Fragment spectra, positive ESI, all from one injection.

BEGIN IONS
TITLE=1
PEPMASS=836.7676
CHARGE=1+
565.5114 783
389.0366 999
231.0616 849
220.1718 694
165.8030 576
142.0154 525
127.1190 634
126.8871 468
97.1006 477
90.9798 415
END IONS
Ion formula probably C52H102NO6+. Much of the strong signal is not assigned to this ion. tR 12.2 min. Collision energy 35.

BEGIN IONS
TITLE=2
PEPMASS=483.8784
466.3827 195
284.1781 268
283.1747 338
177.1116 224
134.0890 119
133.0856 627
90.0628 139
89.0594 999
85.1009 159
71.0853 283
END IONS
Small ions: 89.0594 C4H9O2+, 85.1009 C6H13+, 71.0853 C5H11+. The spectrum may be mixed. tR 12.2 min. Collision energy 35.

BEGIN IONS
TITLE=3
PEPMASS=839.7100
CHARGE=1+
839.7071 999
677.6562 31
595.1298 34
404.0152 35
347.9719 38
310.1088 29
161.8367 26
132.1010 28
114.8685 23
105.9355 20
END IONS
The ion is C52H96NaO6+. A better scan would help confirm this. tR 12.3 min. Collision energy 35.

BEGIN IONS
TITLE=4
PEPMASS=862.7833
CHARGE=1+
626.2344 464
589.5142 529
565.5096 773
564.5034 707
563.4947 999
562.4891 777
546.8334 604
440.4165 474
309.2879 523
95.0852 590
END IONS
Ion formula probably C54H104NO6+. tR 12.1 min. Collision energy 35.

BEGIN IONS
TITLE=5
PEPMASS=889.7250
889.7238 88 C56H98NaO6+ (precursor)
461.3647 96
460.3614 116
443.3524 75
429.3730 133
416.3596 78
415.3544 73
179.0697 57 C10H11O3+
165.0906 999 C10H13O2+
137.0958 51 C9H13O+
END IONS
Ion formula probably C56H98NaO6+. The spectrum may be mixed. tR 12.1 min. Collision energy 35.

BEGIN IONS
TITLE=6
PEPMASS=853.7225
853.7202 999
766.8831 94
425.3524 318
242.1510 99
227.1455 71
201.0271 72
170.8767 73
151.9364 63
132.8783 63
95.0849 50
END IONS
Ion formula probably C53H98NaO6+. A better scan would help confirm this. tR 12.2 min. Collision energy 35.

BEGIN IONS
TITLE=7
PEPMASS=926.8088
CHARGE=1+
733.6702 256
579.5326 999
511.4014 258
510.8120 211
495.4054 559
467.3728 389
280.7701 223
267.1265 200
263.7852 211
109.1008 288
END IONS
Small ions: 109.1008 C8H13+. tR 12.2 min. Collision energy 35.

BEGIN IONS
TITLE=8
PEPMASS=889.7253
871.7148 999 C56H96NaO5+
853.7040 956
829.7070 176 C56H93O4+
611.4295 108
461.4827 977
447.3831 390 C29H51O3+
443.3517 234 C29H47O3+
429.3719 447 C29H49O2+
179.0698 263 C10H11O3+
165.0905 254 C10H13O2+
END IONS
Ion formula probably C56H98NaO6+. The spectrum may be mixed. tR 12.2 min. Collision energy 35.

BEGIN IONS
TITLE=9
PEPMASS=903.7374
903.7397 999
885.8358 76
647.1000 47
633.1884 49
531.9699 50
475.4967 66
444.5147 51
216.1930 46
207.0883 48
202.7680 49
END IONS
The ion is C57H100NaO6+. A better scan would help confirm this. tR 12.2 min. Collision energy 35.

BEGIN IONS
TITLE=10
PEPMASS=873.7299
873.7208 84 C56H98NaO5+ (precursor)
600.5049 90
576.5059 182
575.5018 100 C37H67O4+
574.4911 145
429.3724 367 C29H49O2+
427.3568 970 C29H47O2+
205.1223 105 C13H17O2+
175.0747 97 C11H11O2+
165.0906 999 C10H13O2+
END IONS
Ion formula probably C56H98NaO5+. This ion alone may not settle the call. Confidence 0.69. tR 12.2 min. Collision energy 35.

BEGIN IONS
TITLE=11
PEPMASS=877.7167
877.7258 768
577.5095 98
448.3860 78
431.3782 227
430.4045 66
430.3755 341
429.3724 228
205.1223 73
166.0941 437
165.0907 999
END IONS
Small ions: 165.0907 C10H13O2+. tR 12.2 min. Collision energy 35.

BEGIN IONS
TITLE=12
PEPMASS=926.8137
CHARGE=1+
604.5368 578
584.2690 467
579.5332 999 C37H71O4+
495.4053 574 C33H53NO2+•
318.6546 442
192.0865 367 C7H14NO5+
179.9059 437
109.1009 503 C8H13+
103.0587 236
97.0913 218
END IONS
Ion formula probably C59H108NO6+. Confidence 0.65. tR 12.1 min. Collision energy 35.

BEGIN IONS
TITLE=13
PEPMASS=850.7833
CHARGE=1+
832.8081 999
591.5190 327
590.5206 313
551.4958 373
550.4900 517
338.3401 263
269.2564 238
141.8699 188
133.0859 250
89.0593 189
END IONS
The ion is C53H104NO6+. A better scan would help confirm this. Much of the strong signal is not assigned to this ion. tR 12.2 min. Collision energy 35.

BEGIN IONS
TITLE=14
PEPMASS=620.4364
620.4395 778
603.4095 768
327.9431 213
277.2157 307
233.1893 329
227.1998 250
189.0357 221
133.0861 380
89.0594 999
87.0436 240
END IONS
Precursor loses NH3 to 603.4095. Small ions: 89.0594 C4H9O2+, 87.0436 C4H7O2+. tR 12.1 min. Collision energy 35.

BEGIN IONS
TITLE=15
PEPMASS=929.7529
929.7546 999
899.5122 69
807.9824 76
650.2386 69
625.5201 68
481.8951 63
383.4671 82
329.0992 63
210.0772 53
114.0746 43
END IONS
The ion is C59H102NaO6+. A better scan would help confirm this. The spectrum may be mixed. tR 12.3 min. Collision energy 35.

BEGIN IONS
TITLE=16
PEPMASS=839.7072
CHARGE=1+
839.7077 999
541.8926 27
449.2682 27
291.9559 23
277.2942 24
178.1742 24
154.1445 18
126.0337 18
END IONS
The ion is C52H96NaO6+. A better scan would help confirm this. tR 12.2 min. Collision energy 35.

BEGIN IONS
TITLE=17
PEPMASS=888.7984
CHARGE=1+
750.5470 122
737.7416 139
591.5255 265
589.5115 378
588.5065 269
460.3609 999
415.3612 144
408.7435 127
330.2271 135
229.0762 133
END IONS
Ion formula probably C56H106NO6+. tR 12.2 min. Collision energy 35.

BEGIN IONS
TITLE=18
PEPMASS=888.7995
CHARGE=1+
841.2833 323
415.3566 999 C28H47O2+
337.1948 277
334.7612 256
332.9966 249
299.7176 273
165.0906 476 C10H13O2+
159.1028 218 C11H13N+•
133.0855 416
103.1234 157
END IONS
Ion formula probably C56H106NO6+. Confidence 0.78. tR 12.1 min. Collision energy 35.

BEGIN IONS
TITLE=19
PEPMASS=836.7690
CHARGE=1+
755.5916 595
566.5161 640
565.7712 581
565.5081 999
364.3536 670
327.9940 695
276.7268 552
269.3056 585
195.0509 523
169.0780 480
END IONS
Ion formula probably C52H102NO6+. Much of the strong signal is not assigned to this ion. tR 12.1 min. Collision energy 35.

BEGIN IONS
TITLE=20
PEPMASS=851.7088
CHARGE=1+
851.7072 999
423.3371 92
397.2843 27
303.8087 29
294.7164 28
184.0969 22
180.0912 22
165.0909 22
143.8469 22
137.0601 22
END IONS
Ion formula probably C55H95O6+. A better scan would help confirm this. tR 12.1 min. Collision energy 35.

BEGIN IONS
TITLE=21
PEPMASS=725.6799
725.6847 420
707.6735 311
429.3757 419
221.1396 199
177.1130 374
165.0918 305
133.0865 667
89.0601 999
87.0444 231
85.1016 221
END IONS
Small ions: 87.0444 C4H7O2+. The spectrum may be mixed. tR 12.1 min. Collision energy 35.

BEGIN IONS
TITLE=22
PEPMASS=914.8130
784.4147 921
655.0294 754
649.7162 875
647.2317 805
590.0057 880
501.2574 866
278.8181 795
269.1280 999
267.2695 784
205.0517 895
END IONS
Ion formula probably C58H108NO6+. A better scan would help confirm this. Much of the strong signal is not assigned to this ion. tR 12.2 min. Collision energy 35.

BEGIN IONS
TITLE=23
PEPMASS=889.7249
889.7209 119 C56H98NaO6+ (precursor)
871.7123 622 C56H96NaO5+
853.7053 514
461.3644 508
460.3600 451
447.3818 189 C29H51O3+
443.3537 219
429.3724 413 C29H49O2+
179.0699 320 C10H11O3+
165.0906 999 C10H13O2+
END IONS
Ion formula probably C56H98NaO6+. This ion alone may not settle the call. Confidence 0.89. The spectrum may be mixed. tR 12.2 min. Collision energy 35.

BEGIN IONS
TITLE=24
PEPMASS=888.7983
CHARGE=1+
791.8322 152
556.0858 135
460.3607 999 C25H50NO6+
415.3557 241 C28H47O2+
261.7719 118
260.9690 113
170.0596 103 C11H8NO+
106.0078 74
END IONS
Ion formula probably C56H106NO6+. Class: Glycerolipids. A better scan would help confirm this. Confidence 0.70. tR 12.2 min. Collision energy 35.

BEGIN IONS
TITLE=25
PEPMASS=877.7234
877.7241 999 C55H98NaO6+ (precursor)
696.4655 12
687.2000 13
621.4830 26 C39H66NaO4+
599.5024 17 C39H67O4+
597.4874 22 C39H65O4+
483.9350 12
449.3936 13 C27H54NaO3+
133.0854 14
95.0853 16 C7H11+
END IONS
Ion C55H98NaO6+, likely [M+Na]+ of C55H98O6; structure open. Class: Glycerolipids. A better scan would help confirm this. Confidence 0.92. tR 12.1 min. Collision energy 35.

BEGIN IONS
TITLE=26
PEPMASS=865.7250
865.7227 999 C54H98NaO6+ (precursor)
628.8594 35
433.9185 34
219.1223 32 C10H19O5+
138.0907 30
133.0855 80
129.0769 25
95.0851 26 C7H11+
END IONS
Ion C54H98NaO6+, likely [M+Na]+ of C54H98O6; structure open. A better scan would help confirm this. Confidence 0.90. The spectrum may be mixed. tR 12.2 min. Collision energy 35.

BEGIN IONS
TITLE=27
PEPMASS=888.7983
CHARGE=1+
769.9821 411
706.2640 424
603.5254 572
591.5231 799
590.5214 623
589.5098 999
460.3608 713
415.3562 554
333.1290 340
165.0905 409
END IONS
Ion formula probably C56H106NO6+. tR 12.3 min. Collision energy 35.

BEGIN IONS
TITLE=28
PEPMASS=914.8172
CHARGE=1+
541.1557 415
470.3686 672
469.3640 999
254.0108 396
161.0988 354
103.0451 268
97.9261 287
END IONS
Ion formula probably C58H108NO6+. A better scan would help confirm this. tR 12.3 min. Collision energy 35.

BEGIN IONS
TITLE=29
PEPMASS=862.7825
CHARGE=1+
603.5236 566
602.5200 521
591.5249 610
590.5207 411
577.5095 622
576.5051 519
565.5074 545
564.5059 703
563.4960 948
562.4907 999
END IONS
The ion is C54H104NO6+. tR 12.2 min. Collision energy 35.

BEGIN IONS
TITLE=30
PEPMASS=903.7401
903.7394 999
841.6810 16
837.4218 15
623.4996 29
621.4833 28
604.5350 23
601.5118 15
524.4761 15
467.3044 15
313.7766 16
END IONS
The ion is C57H100NaO6+. This ion alone may not settle the call. tR 12.1 min. Collision energy 35.

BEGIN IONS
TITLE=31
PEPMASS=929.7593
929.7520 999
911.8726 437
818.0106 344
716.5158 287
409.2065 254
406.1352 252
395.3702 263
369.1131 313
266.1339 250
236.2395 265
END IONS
Ion formula probably C59H102NaO6+. A better scan would help confirm this. tR 12.2 min. Collision energy 35.

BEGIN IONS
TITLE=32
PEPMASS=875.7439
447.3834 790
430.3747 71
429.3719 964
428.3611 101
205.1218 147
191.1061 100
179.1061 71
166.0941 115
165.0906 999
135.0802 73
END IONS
Small ions: 165.0906 C10H13O2+, 135.0802 C9H11O+. tR 12.2 min. Collision energy 35.

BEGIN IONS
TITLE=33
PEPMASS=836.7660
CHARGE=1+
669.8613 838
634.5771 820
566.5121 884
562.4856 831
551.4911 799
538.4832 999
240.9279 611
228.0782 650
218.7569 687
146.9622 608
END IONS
Ion formula probably C52H102NO6+. A better scan would help confirm this. Much of the strong signal is not assigned to this ion. tR 12.2 min. Collision energy 35.

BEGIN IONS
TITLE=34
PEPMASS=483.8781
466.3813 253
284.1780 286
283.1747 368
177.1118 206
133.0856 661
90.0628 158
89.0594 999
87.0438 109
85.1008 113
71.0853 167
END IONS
Small ions: 89.0594 C4H9O2+, 87.0438 C4H7O2+, 85.1008 C6H13+, 71.0853 C5H11+. The spectrum may be mixed. tR 12.1 min. Collision energy 35.

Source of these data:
Organism or sample type: Homo sapiens
MS platform: Obitrap ID-X Tribrid
Sample: clinical group: deceased body donor; decomposition stage: Skeletonised; method: reversed-phase C18, positive ESI, lipidomics; material: tibial bone; time: 219 days post-mortem
Dataset: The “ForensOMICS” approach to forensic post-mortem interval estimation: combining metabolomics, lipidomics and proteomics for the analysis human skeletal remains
